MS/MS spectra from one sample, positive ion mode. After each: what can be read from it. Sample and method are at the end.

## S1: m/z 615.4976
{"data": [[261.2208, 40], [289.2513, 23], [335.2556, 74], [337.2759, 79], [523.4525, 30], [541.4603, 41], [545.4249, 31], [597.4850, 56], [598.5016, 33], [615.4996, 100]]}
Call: Tentative composition C39H67O5+. Retention 10.0 min.

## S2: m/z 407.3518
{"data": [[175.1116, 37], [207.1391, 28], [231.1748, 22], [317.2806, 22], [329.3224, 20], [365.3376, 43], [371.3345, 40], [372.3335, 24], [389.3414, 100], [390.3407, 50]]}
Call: Tentative composition C26H47O3+. Much of the strong signal is not assigned to this ion. Retention 9.9 min.

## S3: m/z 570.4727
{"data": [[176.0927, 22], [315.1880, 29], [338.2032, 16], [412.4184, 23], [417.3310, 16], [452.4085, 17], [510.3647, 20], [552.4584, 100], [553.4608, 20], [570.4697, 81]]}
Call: Tentative composition C33H64NO6+. Retention 9.9 min.

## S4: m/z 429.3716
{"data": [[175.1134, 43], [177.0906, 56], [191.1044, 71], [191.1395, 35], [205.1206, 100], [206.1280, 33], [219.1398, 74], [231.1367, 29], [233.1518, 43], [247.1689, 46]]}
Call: Composition C29H49O2+; not identified further. A better scan would help confirm this. Retention 10.0 min.

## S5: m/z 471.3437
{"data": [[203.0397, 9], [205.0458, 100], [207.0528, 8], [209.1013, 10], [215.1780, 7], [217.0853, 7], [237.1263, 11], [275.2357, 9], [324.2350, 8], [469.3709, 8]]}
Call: Tentative composition C28H48NaO4+. Retention 9.8 min.

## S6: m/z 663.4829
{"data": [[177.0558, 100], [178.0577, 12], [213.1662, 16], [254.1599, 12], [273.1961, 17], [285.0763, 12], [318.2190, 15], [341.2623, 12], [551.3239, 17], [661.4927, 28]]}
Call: Tentative composition C39H67O8+. A better scan would help confirm this. Much of the strong signal is not assigned to this ion. Retention 9.9 min.

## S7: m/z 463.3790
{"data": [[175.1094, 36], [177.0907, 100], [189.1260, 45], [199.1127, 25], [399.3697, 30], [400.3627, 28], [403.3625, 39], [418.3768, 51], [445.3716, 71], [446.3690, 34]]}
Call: Tentative composition C29H51O4+. Retention 9.9 min.

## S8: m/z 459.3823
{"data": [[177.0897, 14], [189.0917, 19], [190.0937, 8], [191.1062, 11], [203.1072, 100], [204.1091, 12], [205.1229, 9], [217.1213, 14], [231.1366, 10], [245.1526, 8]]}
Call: Tentative composition C30H51O3+. Retention 9.9 min.
Peak assignments: 245.1526 C16H21O2+; 231.1366 C15H19O2+; 217.1213 C14H17O2+; 205.1229 C13H17O2+; 203.1072 C13H15O2+; 191.1062 C12H15O2+; 189.0917 C12H13O2+

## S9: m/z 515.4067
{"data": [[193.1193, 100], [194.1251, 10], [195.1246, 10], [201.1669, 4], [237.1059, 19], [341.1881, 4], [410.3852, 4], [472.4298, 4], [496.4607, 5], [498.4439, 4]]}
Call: Tentative composition C31H56NaO4+. This ion alone may not settle the call. Retention 10.0 min.
Peak assignments: 193.1193 C10H18NaO2+

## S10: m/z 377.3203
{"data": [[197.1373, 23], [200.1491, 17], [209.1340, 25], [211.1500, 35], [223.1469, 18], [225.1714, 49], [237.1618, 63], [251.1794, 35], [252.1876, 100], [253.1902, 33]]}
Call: Tentative composition C28H41+. Retention 9.8 min.

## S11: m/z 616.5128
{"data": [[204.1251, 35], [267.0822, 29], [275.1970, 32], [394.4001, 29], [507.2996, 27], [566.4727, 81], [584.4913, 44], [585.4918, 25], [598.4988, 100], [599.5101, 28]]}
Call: Tentative composition C35H70NO7+. A better scan would help confirm this. Retention 9.9 min.

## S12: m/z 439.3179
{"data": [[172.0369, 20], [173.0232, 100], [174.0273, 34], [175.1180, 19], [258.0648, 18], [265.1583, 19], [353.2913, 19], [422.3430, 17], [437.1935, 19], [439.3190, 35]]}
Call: Tentative composition C27H44NaO3+. Retention 9.9 min.

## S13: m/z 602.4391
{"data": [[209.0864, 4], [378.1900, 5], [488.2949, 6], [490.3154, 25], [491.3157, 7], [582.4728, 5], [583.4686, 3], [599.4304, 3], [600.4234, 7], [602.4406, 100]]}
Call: Tentative composition C34H61NNaO6+. A better scan would help confirm this. Retention 9.8 min.

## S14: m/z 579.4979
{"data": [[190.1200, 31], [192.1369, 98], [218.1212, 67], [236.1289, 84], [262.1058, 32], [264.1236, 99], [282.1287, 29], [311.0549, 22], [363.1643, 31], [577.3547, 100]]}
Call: Tentative composition C36H67O5+. A better scan would help confirm this. Much of the strong signal is not assigned to this ion. Retention 9.8 min.

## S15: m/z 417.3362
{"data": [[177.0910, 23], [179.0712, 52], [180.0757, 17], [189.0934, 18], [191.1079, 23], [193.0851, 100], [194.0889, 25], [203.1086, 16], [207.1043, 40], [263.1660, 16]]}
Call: Composition C27H45O3+; not identified further. Retention 9.9 min.

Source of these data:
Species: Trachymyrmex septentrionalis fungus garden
Acquired on: maXis
This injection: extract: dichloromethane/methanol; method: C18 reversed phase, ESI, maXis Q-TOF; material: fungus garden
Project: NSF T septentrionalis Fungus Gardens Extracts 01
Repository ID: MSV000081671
